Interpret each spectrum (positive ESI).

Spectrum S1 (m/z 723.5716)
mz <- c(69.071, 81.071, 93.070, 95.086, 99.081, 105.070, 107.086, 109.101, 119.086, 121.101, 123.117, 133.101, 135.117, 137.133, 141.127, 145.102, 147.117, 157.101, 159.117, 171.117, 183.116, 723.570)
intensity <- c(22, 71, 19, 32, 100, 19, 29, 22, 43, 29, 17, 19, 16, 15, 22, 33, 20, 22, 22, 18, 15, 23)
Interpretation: Tentative formulas, best first: C50H75O3+ 0.81; C38H79N2O10+ 0.18. The first would be C50H74O3 as [M+H]+. Under C50H75O3+: assigned ions: 171.117 C13H15+, 159.117 C12H15+, 157.101 C12H13+, 147.117 C11H15+, 145.102 C11H13+, 141.127 C9H17O+, 137.133 C10H17+, 135.117 C10H15+, 133.101 C10H13+, 123.117 C9H15+, 121.101 C9H13+, 119.086 C9H11+, 109.101 C8H13+, 107.086 C8H11+, 105.070 C8H9+, 99.081 C6H11O+, 95.086 C7H11+, 93.070 C7H9+, 81.071 C6H9+, 69.071 C5H9+. RT = 849 s

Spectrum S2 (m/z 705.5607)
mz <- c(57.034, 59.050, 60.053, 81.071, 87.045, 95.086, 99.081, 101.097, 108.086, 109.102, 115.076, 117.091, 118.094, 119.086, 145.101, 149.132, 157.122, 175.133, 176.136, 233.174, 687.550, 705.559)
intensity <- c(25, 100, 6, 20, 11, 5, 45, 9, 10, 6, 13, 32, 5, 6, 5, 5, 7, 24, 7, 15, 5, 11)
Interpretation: Fragments with one fitting formula: 119.086 C9H11+, 117.091 C6H13O2+, 115.076 C6H11O2+, 109.102 C8H13+, 101.097 C6H13O+, 99.081 C6H11O+, 87.045 C4H7O2+, 81.071 C6H9+. RT = 851 s

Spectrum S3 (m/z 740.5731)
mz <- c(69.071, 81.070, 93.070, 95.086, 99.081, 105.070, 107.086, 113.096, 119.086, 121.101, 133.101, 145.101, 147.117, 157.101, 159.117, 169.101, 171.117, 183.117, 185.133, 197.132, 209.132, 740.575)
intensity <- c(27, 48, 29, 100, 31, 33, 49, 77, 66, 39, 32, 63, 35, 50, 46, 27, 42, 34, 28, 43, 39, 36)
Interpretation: Fragments with one fitting formula: 169.101 C13H13+, 157.101 C12H13+, 133.101 C10H13+, 121.101 C9H13+, 119.086 C9H11+, 113.096 C7H13O+, 107.086 C8H11+, 105.070 C8H9+, 99.081 C6H11O+, 95.086 C7H11+, 93.070 C7H9+, 81.070 C6H9+, 69.071 C5H9+. RT = 852 s

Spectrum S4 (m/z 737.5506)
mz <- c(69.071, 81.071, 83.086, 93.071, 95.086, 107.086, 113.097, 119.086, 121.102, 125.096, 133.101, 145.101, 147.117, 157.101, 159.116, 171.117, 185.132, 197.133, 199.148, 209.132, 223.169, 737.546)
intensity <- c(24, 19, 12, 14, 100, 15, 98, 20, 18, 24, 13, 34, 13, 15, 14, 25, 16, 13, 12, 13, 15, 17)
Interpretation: Fragments with one fitting formula: 171.117 C13H15+, 145.101 C11H13+, 125.096 C8H13O+, 121.102 C9H13+, 119.086 C9H11+, 113.097 C7H13O+, 107.086 C8H11+, 95.086 C7H11+, 93.071 C7H9+, 83.086 C6H11+, 81.071 C6H9+. RT = 852 s

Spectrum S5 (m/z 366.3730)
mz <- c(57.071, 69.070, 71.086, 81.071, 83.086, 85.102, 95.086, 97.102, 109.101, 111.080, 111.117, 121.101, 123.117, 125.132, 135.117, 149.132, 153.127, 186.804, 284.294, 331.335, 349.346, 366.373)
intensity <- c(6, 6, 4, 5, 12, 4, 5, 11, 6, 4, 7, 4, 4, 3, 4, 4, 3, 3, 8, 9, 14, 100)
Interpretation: Tentative composition C24H48NO+. A better scan would help confirm this. RT = 853 s.
Assigned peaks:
m/z 366.373 precursor
m/z 153.127 C10H17O+
m/z 135.117 C10H15+
m/z 123.117 C9H15+
m/z 121.101 C9H13+
m/z 111.117 C8H15+
m/z 111.080 C7H11O+
m/z 109.101 C8H13+
m/z 97.102 C7H13+
m/z 95.086 C7H11+
m/z 85.102 C6H13+
m/z 83.086 C6H11+
m/z 81.071 C6H9+
m/z 71.086 C5H11+
m/z 69.070 C5H9+
m/z 57.071 C4H9+

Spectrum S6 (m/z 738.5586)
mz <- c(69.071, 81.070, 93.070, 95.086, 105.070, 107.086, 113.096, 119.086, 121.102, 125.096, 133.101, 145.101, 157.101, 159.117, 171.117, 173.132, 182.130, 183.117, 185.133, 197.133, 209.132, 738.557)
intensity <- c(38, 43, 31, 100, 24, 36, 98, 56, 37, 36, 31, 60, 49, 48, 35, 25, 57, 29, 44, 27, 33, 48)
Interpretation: Fragments with one fitting formula: 133.101 C10H13+, 125.096 C8H13O+, 121.102 C9H13+, 119.086 C9H11+, 113.096 C7H13O+, 107.086 C8H11+, 105.070 C8H9+, 95.086 C7H11+, 93.070 C7H9+, 81.070 C6H9+, 69.071 C5H9+. RT = 853 s

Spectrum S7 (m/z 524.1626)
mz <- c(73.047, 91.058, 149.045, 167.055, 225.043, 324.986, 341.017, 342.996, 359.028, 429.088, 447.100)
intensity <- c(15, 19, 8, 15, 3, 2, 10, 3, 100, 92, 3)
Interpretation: Likely siloxane background ion. RT = 854 s

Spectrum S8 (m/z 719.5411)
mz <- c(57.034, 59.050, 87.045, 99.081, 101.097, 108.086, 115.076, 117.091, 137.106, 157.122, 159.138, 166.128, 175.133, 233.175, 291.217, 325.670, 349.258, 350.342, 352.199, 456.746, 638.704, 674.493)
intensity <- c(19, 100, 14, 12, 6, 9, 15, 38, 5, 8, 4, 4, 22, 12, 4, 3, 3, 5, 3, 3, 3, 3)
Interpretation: Fragments with one fitting formula: 117.091 C6H13O2+, 115.076 C6H11O2+, 101.097 C6H13O+, 99.081 C6H11O+, 87.045 C4H7O2+. RT = 855 s

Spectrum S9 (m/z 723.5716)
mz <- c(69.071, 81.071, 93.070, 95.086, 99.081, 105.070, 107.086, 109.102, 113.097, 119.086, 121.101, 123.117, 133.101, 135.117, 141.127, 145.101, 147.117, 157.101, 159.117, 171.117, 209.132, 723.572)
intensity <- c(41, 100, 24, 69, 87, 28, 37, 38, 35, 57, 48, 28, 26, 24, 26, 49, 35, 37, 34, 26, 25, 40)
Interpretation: Fragments with one fitting formula: 171.117 C13H15+, 147.117 C11H15+, 121.101 C9H13+, 119.086 C9H11+, 113.097 C7H13O+, 109.102 C8H13+, 107.086 C8H11+, 105.070 C8H9+, 99.081 C6H11O+, 95.086 C7H11+, 93.070 C7H9+, 81.071 C6H9+, 69.071 C5H9+. RT = 856 s

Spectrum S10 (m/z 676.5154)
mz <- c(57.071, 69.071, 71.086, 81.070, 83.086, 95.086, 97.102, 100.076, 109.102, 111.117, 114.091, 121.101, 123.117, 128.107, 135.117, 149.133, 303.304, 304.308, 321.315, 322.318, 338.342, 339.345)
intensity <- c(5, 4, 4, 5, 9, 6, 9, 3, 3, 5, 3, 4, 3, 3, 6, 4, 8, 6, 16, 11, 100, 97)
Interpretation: Fragments with one fitting formula: 135.117 C10H15+, 111.117 C8H15+, 97.102 C7H13+, 95.086 C7H11+, 83.086 C6H11+. RT = 856 s

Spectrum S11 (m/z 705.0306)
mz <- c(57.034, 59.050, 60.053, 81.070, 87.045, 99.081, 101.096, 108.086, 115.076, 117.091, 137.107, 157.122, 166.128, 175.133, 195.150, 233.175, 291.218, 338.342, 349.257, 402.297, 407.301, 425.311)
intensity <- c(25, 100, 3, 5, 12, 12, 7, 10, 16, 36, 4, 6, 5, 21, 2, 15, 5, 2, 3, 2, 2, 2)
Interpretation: Fragments with one fitting formula: 117.091 C6H13O2+, 115.076 C6H11O2+, 101.096 C6H13O+, 99.081 C6H11O+, 87.045 C4H7O2+. RT = 856 s

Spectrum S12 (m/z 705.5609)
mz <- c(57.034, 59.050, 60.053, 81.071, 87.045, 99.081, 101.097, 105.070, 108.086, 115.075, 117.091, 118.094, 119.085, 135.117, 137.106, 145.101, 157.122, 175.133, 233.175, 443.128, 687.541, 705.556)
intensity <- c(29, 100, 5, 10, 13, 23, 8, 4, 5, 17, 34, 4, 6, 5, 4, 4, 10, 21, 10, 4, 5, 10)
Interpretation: Fragments with one fitting formula: 117.091 C6H13O2+, 115.075 C6H11O2+, 101.097 C6H13O+, 99.081 C6H11O+, 87.045 C4H7O2+, 81.071 C6H9+. RT = 857 s

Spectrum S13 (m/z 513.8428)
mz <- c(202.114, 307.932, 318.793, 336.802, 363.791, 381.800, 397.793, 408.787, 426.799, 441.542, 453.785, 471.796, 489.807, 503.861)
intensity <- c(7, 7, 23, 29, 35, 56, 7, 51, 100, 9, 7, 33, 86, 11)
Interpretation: Likely inorganic or metal-containing ion. RT = 858 s

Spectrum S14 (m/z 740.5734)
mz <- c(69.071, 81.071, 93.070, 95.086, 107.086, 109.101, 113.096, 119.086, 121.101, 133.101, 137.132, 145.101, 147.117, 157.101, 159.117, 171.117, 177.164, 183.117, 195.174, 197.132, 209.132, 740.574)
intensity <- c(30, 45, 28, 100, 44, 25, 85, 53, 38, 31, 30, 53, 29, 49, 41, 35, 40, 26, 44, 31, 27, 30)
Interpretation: Fragments with one fitting formula: 159.117 C12H15+, 121.101 C9H13+, 119.086 C9H11+, 113.096 C7H13O+, 109.101 C8H13+, 107.086 C8H11+, 95.086 C7H11+, 93.070 C7H9+, 81.071 C6H9+, 69.071 C5H9+. RT = 858 s

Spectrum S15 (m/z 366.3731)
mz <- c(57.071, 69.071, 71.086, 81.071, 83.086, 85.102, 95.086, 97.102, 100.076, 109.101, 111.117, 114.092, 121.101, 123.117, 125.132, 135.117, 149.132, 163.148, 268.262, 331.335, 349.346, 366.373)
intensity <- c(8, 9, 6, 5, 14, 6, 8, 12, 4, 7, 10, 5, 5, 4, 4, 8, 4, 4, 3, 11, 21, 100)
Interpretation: Tentative composition C24H48NO+. Likely class: Fatty Acyls. A better scan would help confirm this. RT = 860 s.
Assigned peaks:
m/z 366.373 precursor
m/z 163.148 C12H19+
m/z 149.132 C11H17+
m/z 135.117 C10H15+
m/z 125.132 C9H17+
m/z 123.117 C9H15+
m/z 121.101 C9H13+
m/z 114.092 C6H12NO+
m/z 111.117 C8H15+
m/z 109.101 C8H13+
m/z 100.076 C5H10NO+
m/z 97.102 C7H13+
m/z 95.086 C7H11+
m/z 85.102 C6H13+
m/z 83.086 C6H11+
m/z 81.071 C6H9+
m/z 71.086 C5H11+
m/z 69.071 C5H9+
m/z 57.071 C4H9+

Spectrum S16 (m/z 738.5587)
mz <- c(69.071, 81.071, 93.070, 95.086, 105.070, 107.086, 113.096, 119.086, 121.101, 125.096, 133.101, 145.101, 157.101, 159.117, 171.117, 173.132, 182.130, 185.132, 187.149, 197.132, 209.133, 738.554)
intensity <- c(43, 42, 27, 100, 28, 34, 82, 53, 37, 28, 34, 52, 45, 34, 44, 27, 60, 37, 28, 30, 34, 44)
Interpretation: Fragments with one fitting formula: 171.117 C13H15+, 157.101 C12H13+, 133.101 C10H13+, 125.096 C8H13O+, 121.101 C9H13+, 119.086 C9H11+, 113.096 C7H13O+, 107.086 C8H11+, 105.070 C8H9+, 95.086 C7H11+, 93.070 C7H9+, 81.071 C6H9+, 69.071 C5H9+. RT = 861 s

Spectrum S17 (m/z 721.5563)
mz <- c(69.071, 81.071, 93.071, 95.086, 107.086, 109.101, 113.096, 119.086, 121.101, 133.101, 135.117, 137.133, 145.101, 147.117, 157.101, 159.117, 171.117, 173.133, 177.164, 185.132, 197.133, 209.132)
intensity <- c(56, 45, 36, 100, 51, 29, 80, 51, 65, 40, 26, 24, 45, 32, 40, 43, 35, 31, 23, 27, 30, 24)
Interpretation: Fragments with one fitting formula: 173.133 C13H17+, 145.101 C11H13+, 137.133 C10H17+, 135.117 C10H15+, 133.101 C10H13+, 121.101 C9H13+, 119.086 C9H11+, 113.096 C7H13O+, 109.101 C8H13+, 107.086 C8H11+, 95.086 C7H11+, 93.071 C7H9+, 81.071 C6H9+, 69.071 C5H9+. RT = 861 s

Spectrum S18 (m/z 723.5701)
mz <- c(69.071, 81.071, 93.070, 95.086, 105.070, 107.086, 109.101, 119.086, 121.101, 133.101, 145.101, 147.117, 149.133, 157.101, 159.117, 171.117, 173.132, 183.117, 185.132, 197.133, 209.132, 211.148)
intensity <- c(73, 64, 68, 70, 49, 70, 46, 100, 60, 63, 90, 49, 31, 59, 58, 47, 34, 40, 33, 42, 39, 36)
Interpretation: Fragments with one fitting formula: 157.101 C12H13+, 149.133 C11H17+, 145.101 C11H13+, 133.101 C10H13+, 121.101 C9H13+, 119.086 C9H11+, 109.101 C8H13+, 107.086 C8H11+, 105.070 C8H9+, 95.086 C7H11+, 93.070 C7H9+, 81.071 C6H9+, 69.071 C5H9+. RT = 862 s

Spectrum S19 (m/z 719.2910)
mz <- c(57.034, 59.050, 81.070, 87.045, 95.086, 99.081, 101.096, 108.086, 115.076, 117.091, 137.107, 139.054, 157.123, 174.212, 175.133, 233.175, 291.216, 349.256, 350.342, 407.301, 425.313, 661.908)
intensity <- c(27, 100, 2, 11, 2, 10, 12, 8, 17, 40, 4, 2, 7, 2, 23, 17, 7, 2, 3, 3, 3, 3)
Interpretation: Fragments with one fitting formula: 157.123 C9H17O2+, 117.091 C6H13O2+, 115.076 C6H11O2+, 101.096 C6H13O+, 99.081 C6H11O+, 87.045 C4H7O2+. RT = 864 s

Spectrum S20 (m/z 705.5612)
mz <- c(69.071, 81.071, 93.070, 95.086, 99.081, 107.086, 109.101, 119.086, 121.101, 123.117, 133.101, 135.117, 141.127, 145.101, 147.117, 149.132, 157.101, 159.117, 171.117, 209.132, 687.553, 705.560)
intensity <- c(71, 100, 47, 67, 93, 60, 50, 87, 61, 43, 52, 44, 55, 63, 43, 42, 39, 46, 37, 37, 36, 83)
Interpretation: Precursor loses H2O to 687.553. Fragments with one fitting formula: 171.117 C13H15+, 159.117 C12H15+, 135.117 C10H15+, 133.101 C10H13+, 123.117 C9H15+, 121.101 C9H13+, 119.086 C9H11+, 109.101 C8H13+, 107.086 C8H11+, 99.081 C6H11O+, 95.086 C7H11+, 93.070 C7H9+, 81.071 C6H9+, 69.071 C5H9+. RT = 865 s

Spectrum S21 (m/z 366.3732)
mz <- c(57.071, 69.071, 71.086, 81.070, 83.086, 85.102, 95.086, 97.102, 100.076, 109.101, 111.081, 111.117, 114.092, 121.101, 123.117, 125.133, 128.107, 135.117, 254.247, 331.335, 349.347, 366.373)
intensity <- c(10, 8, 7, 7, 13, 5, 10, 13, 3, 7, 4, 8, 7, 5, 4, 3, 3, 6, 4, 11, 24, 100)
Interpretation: Composition C24H48NO+; not identified further. Likely class: Fatty Acyls. RT = 868 s.
Assigned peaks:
m/z 366.373 precursor
m/z 135.117 C10H15+
m/z 128.107 C7H14NO+
m/z 125.133 C9H17+
m/z 123.117 C9H15+
m/z 121.101 C9H13+
m/z 114.092 C6H12NO+
m/z 111.117 C8H15+
m/z 111.081 C7H11O+
m/z 109.101 C8H13+
m/z 100.076 C5H10NO+
m/z 97.102 C7H13+
m/z 95.086 C7H11+
m/z 85.102 C6H13+
m/z 83.086 C6H11+
m/z 81.070 C6H9+
m/z 71.086 C5H11+
m/z 69.071 C5H9+
m/z 57.071 C4H9+

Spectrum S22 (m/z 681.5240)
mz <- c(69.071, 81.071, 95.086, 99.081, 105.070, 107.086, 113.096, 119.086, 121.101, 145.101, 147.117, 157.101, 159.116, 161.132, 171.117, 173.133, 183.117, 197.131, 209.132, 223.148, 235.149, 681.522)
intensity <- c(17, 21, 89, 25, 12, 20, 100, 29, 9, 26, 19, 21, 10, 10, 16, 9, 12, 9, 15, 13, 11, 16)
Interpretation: Fragments with one fitting formula: 173.133 C13H17+, 171.117 C13H15+, 121.101 C9H13+, 119.086 C9H11+, 113.096 C7H13O+, 107.086 C8H11+, 105.070 C8H9+, 99.081 C6H11O+, 95.086 C7H11+, 81.071 C6H9+. RT = 869 s

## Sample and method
Organism: Natronolimnobius baerhuensis
Acquired on: Q Exactive
Run details: material: archaeal cells, intact polar lipids; strain: JCM 12253
Dataset: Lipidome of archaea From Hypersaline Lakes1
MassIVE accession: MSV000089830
